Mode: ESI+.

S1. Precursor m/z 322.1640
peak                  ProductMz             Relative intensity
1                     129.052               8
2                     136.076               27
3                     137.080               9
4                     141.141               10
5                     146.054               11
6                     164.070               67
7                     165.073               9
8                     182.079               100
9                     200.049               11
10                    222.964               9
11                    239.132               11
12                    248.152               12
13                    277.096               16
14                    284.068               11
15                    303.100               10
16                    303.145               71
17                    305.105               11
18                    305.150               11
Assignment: Best ion formula, uncertain: C17H24NO5+. Observed at 137 s.
Candidates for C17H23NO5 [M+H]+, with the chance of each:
  [2-butanoyloxy-4-[2-(methylamino)acetyl]phenyl] butanoate, CCCC(=O)Oc1ccc(C(=O)CNC)cc1OC(=O)CCC 0.06
  CC(C)(C)OC(=O)NCC(=O)c1ccc2c(c1)COC(C)(C)O2 0.06
  CNCC(=O)c1ccc(OC(=O)C(C)C)c(OC(=O)C(C)C)c1 (in silico) 0.05
  none of these 0.83
Annotated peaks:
  136.076: C8H10NO+
  164.070: C9H10NO2+
  182.079: C9H12NO3+
  303.145: C17H21NO4+•

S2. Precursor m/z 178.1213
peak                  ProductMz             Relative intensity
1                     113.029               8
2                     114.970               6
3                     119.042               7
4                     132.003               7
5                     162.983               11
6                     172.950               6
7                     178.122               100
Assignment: Best ion formula, uncertain: C11H16NO+. This scan alone may not settle the call. Observed at 142 s.

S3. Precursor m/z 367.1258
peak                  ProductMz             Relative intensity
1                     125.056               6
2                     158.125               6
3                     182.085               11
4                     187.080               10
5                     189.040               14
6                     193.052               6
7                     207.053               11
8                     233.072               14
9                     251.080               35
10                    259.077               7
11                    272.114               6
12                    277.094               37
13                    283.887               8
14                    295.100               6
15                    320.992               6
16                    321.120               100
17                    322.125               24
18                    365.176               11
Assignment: Formula candidates: C18H18F3N2O3+ (score 0.43, explains 77%). Observed at 142 s.

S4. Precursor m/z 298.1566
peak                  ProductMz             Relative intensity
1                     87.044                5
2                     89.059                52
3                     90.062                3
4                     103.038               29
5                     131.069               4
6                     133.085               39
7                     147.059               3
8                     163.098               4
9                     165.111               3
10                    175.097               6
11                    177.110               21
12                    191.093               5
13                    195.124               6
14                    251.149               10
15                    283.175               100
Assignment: Low-mass fragments fit 89.059 C4H9O2+. Possible markers: 89.059 (polyethylene glycol unit). Observed at 143 s.

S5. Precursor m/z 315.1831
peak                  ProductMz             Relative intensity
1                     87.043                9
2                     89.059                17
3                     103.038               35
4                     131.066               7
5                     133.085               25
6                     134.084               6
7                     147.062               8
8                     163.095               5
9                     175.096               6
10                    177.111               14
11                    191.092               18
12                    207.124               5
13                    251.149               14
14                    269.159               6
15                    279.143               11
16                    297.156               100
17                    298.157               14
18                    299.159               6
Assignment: Likely magnesium adduct ion: MgC15H31O3S+. Observed at 145 s.

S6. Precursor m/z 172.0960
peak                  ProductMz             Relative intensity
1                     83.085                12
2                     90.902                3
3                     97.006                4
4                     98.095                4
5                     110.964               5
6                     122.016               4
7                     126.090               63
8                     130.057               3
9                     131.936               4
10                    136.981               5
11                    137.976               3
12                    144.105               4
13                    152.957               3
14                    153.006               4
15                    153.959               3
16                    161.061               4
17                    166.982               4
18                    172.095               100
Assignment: Ion C8H14NO3+, likely [M+H]+ of C8H13NO3; structure open. This scan alone may not settle the call. Observed at 149 s.
Annotated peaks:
  83.085: C6H11+ loss of C2H3NO3
  98.095: C6H12N+ loss of C2H2O3
  126.090: C7H12NO+ loss of CH2O2
  172.095: C8H14NO3+ (precursor)

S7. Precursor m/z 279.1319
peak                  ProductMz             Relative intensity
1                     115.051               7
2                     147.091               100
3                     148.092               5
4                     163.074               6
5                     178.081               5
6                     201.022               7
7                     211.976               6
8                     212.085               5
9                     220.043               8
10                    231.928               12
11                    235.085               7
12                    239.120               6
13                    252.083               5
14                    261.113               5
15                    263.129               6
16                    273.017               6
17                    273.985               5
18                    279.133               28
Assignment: [M+H]+ of C14H18N2O4; best candidate, uncertain: alpha-ribazole, Cc1cc2ncn(C3OC(CO)C(O)C3O)c2cc1C. This scan alone may not settle the call. Observed at 149 s.
Candidates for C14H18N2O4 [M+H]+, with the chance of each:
  alpha-ribazole, Cc1cc2ncn(C3OC(CO)C(O)C3O)c2cc1C 0.64
  none of these 0.36
Annotated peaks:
  147.091: C9H11N2+
  163.074: C10H11O2+
  279.133: C14H19N2O4+ (precursor)

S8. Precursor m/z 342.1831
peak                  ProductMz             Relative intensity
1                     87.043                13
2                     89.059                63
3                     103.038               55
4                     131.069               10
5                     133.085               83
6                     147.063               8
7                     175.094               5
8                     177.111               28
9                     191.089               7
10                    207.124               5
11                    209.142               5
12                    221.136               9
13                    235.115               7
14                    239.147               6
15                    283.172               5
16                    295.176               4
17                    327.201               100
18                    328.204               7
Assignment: Likely magnesium adduct ion: MgC18H28N3S+. Observed at 153 s.

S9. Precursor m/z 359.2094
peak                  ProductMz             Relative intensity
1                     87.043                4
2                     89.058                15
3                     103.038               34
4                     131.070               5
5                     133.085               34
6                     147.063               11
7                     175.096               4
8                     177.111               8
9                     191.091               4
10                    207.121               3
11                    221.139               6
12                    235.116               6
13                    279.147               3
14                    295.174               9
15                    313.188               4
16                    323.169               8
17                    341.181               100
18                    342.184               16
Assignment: Likely magnesium adduct ion: MgC17H35O4S+. Observed at 154 s.

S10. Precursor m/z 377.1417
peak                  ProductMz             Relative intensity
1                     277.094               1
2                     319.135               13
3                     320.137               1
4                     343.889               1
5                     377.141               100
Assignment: Best ion formula, uncertain: C14H26NaO10+. Class: Carboxylic acids and derivatives. Observed at 154 s.
Annotated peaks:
  319.135: C12H24NaO8+ loss of C2H2O2
  377.141: C14H26NaO10+ (precursor)

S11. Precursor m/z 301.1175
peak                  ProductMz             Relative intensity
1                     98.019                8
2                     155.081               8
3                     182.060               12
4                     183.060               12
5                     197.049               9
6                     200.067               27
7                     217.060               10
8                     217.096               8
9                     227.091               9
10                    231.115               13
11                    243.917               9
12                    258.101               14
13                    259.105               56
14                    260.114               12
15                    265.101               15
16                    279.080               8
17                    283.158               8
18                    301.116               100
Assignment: Best ion formula, uncertain: C16H17N2O4+. This scan alone may not settle the call. Observed at 155 s.

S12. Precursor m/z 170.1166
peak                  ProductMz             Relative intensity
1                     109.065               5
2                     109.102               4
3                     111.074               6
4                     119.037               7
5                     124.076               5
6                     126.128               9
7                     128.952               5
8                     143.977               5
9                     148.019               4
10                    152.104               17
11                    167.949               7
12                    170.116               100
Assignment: Ion formula C9H16NO2+; adduct and structure open. This scan alone may not settle the call. Observed at 158 s.

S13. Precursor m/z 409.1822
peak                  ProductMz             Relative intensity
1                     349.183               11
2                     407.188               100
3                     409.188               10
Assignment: Best ion formula, uncertain: C16H34KO9+. This ion alone may not settle the call. Some main peaks are unassigned, so the spectrum may be mixed. Observed at 160 s.

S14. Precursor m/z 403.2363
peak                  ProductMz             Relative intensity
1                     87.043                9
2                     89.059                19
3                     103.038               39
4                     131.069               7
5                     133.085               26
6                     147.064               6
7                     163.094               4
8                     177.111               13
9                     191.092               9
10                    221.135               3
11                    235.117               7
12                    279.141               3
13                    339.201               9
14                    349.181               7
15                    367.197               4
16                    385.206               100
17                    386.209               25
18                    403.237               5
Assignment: Likely magnesium adduct ion: MgC14H36N4O6Na+. Observed at 161 s.

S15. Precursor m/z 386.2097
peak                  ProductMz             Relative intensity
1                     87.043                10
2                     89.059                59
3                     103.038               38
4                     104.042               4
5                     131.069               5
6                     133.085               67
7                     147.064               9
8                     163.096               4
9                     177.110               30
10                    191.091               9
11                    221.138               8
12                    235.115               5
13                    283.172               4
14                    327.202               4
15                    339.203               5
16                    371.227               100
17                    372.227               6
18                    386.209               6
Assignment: Likely magnesium adduct ion: MgC13H34N2O9+. Observed at 161 s.

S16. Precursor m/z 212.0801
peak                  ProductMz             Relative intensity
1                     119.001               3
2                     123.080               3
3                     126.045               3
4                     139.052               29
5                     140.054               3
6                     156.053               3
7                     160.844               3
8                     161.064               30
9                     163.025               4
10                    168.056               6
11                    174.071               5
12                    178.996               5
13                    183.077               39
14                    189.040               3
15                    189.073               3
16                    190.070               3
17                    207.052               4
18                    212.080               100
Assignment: Unassigned. Observed at 161 s.

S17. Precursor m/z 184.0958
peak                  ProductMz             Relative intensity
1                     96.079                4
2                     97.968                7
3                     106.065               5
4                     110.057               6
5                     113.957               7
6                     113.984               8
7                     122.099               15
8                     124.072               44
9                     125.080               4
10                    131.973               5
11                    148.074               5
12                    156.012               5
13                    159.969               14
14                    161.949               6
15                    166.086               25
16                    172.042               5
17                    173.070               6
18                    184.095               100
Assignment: Ion formula C9H14NO3+; adduct and structure open. This scan alone may not settle the call. Observed at 163 s.

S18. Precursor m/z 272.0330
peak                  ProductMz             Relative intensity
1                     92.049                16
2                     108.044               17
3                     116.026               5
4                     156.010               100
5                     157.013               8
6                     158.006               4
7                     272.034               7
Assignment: Formula candidates: C9H10N3O5S+ (score 0.82, explains 89%). If right, neutral C9H9N3O5S, [M+H]+. If C9H10N3O5S+: fragment formulas: 156.010 C6H6NO2S+, 116.026 C3H6N3S+, 108.044 C6H6NO+, 92.049 C6H6N+. Observed at 164 s.

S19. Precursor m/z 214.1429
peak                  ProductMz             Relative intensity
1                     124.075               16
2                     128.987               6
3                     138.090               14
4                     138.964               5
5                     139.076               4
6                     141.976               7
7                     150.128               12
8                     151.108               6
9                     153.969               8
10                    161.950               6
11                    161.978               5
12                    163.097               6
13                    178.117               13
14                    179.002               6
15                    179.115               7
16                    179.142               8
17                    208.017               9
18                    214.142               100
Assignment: Ion formula C11H20NO3+; adduct and structure open. This scan alone may not settle the call. Observed at 166 s.

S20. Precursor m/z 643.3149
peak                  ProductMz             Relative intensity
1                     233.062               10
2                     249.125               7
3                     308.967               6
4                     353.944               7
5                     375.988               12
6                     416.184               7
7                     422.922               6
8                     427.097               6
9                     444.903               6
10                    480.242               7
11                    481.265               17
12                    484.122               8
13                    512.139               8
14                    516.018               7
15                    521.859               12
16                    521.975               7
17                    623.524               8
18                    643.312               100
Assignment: Best ion formula, uncertain: C26H52NaO16+. This scan alone may not settle the call. Observed at 166 s.

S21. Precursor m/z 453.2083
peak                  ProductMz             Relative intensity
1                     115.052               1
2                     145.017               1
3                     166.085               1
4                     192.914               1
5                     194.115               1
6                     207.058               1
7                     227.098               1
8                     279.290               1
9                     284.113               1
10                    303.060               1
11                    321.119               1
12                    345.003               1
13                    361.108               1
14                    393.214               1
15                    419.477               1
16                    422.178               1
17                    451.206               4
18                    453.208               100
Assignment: Best ion formula, uncertain: C24H31F2O6+. This scan alone may not settle the call. Observed at 166 s.

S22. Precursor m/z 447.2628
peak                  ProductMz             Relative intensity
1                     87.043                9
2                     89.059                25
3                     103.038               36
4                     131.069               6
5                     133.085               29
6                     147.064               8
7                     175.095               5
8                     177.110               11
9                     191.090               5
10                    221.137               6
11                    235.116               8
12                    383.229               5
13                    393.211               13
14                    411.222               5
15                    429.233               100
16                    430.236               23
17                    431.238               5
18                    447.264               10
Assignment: Low-mass fragments fit 103.038 C4H7O3+, 89.059 C4H9O2+, 87.043 C4H7O2+. Possible markers: 89.059 (polyethylene glycol unit). Observed at 168 s.

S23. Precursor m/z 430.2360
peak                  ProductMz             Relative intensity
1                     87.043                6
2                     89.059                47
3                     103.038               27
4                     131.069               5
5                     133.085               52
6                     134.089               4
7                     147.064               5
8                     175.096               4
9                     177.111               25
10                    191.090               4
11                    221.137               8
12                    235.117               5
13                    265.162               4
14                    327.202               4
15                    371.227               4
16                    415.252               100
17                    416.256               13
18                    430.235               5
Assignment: Low-mass fragments fit 103.038 C4H7O3+, 89.059 C4H9O2+, 87.043 C4H7O2+. Possible markers: 89.059 (polyethylene glycol unit). Observed at 168 s.

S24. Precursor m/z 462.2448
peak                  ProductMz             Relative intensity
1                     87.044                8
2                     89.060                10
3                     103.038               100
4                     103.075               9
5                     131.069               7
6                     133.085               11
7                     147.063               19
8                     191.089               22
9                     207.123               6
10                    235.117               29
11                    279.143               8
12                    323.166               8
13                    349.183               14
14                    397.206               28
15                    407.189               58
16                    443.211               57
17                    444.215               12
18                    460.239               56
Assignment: Low-mass fragments fit 103.075 C5H11O2+, 103.038 C4H7O3+, 89.060 C4H9O2+, 87.044 C4H7O2+. Observed at 171 s.

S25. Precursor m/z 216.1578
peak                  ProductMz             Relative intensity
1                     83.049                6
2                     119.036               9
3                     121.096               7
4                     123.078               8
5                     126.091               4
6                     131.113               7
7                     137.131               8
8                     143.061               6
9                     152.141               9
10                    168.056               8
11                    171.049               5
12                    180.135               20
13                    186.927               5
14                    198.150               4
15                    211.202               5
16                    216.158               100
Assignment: Ion formula C11H22NO3+; adduct and structure open. This scan alone may not settle the call. Observed at 172 s.

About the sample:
Organism or sample type: Homo sapiens
MS platform: maXis impact HD
This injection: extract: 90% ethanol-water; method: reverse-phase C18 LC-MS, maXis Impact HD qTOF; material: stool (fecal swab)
Project: American Gut Phase 1 - Metabolomics
